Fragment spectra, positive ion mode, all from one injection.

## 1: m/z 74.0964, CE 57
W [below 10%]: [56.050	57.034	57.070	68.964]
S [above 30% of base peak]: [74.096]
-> Losses from the precursor: NH3 to 57.070. Composition C4H12N+; not identified further. Retention time: 8.8 min.

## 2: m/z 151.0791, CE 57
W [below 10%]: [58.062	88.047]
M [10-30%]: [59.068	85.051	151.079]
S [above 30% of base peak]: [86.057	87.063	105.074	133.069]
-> Losses from the precursor: H2O to 133.069, CH2O2 to 105.074, CH2O2 + H2O to 87.063. Formula: undetermined. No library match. Retention time: 8.8 min.

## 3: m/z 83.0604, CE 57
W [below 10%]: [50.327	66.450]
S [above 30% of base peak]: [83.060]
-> Composition C4H7N2+; not identified further. May be an in-source fragment. Retention time: 8.9 min.

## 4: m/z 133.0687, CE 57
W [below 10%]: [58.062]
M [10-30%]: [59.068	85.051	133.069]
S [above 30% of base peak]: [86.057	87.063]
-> Losses from the precursor: CH2O2 to 87.063, C2H2O3 to 59.068. Formula: undetermined. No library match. Retention time: 8.8 min.

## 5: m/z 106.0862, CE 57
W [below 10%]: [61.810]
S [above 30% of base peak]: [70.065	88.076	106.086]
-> Losses from the precursor: H2O to 88.076, 2 H2O to 70.065. Peaks explained: 88.076 C4H10NO+, 70.065 C4H8N+. Tentatively Diethanolamine, OCCNCCO (C4H11NO2, [M+H]+). (p = 0.58). Retention time: 8.9 min.
Structure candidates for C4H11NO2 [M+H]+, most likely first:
Diethanolamine, OCCNCCO, p=58%
something else, p=42%

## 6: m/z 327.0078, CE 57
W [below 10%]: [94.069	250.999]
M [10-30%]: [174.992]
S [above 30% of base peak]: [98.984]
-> Ion formula probably C9H19Cl3O4P+. (p = 0.88). Retention time: 8.8 min.
Structure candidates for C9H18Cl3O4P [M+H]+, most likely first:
Tris(1-chloro-2-propyl)phosphate, CC(CCl)OP(=O)(OC(C)CCl)OC(C)CCl, p=30%
Tris(2-chloropropyl) phosphate, CC(Cl)COP(=O)(OCC(C)Cl)OCC(C)Cl, p=4%
something else, p=66%

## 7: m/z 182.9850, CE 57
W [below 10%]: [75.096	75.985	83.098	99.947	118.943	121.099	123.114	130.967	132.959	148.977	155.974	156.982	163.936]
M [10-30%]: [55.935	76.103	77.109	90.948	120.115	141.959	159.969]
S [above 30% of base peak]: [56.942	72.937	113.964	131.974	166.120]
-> Reads as inorganic or metal-containing ion. (p = 0.80). Retention time: 8.8 min.

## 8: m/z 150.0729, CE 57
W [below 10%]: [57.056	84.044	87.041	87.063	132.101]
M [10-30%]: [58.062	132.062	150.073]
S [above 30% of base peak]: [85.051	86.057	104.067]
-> Losses from the precursor: H2O to 132.062, CH2O2 to 104.067, CH2O2 + H2O to 86.057. Formula: undetermined. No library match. Retention time: 8.7 min.

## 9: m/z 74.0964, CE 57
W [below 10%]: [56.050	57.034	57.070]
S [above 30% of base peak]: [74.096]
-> Losses from the precursor: NH3 to 57.070. Ion formula probably C4H12N+. Retention time: 8.7 min.

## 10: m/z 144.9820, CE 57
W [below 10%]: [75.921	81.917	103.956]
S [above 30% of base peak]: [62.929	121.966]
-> Reads as inorganic or metal-containing ion. (p = 0.65). Retention time: 8.9 min.

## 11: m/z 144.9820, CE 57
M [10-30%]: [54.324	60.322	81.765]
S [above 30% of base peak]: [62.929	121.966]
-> Reads as inorganic or metal-containing ion. (p = 0.80). Retention time: 8.7 min.

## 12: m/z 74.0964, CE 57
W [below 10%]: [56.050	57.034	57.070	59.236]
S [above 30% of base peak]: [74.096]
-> Losses from the precursor: NH3 to 57.070. Ion formula probably C4H12N+. Retention time: 8.9 min.

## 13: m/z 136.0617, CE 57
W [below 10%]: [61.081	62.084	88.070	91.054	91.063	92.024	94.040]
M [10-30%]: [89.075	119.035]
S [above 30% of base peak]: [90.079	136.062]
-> Main product ions: 119.035 C5H3N4+, 92.024 C4H2N3+. Ion formula probably C5H6N5+. The spectrum may be mixed. Retention time: 8.7 min.

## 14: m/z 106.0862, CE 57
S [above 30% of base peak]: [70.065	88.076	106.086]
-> Losses from the precursor: H2O to 88.076, 2 H2O to 70.065. Fragment formulas: 88.076 C4H10NO+, 70.065 C4H8N+. Likely Diethanolamine, OCCNCCO (C4H11NO2, [M+H]+). (p = 0.87). Retention time: 8.8 min.
Structure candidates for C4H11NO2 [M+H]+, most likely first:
Diethanolamine, OCCNCCO, p=87%
something else, p=13%

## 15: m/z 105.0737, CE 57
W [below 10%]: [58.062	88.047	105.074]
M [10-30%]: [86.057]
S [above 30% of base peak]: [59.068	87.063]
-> Losses from the precursor: H2O to 87.063, CH2O2 to 59.068. Formula: undetermined. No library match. Retention time: 8.7 min.

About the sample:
Mass spectrometer: Thermo Q Exactive HF hybrid Orbitrap
Run details: run type: blank
Project: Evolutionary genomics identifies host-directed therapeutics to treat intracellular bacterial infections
